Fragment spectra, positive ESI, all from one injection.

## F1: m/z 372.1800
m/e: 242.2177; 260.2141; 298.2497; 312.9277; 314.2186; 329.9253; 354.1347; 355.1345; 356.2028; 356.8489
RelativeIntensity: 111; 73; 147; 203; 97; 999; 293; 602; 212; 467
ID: Tentative composition C21H26NO5+. Much of the strong signal is not assigned to this ion. Eluted at 248 s.

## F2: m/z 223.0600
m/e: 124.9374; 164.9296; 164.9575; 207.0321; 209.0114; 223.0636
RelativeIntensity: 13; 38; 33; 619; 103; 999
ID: Reads as siloxane background ion. Eluted at 319 s.

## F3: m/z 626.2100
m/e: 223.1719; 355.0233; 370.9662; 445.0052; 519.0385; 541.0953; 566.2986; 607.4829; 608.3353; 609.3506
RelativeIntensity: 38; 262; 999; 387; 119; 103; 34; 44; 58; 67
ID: Reads as siloxane background ion. A better scan would help confirm this. Eluted at 977 s.

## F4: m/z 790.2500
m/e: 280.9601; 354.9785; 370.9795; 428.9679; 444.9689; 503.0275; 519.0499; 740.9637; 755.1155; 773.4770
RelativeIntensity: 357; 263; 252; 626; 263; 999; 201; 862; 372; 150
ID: Reads as siloxane background ion. A better scan would help confirm this. Eluted at 1023 s.

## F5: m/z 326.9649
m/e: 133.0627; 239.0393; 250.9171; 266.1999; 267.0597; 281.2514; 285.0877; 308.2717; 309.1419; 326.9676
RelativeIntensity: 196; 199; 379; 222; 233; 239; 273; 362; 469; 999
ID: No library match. No confident formula. Eluted at 1108 s.

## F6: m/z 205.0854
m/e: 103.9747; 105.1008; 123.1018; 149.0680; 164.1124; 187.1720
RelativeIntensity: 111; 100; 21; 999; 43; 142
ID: Tentative composition C12H13O3+. A better scan would help confirm this. Much of the strong signal is not assigned to this ion. Eluted at 1299 s.

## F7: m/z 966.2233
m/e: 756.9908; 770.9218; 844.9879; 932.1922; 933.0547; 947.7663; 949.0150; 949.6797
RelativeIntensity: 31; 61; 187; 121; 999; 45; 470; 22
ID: Reads as siloxane background ion. A better scan would help confirm this. Eluted at 1392 s.

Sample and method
Mass spectrometer: LTQ Velos ETD
Run type: blank
Method: LC-MS/MS lipidomics positive mode
Title: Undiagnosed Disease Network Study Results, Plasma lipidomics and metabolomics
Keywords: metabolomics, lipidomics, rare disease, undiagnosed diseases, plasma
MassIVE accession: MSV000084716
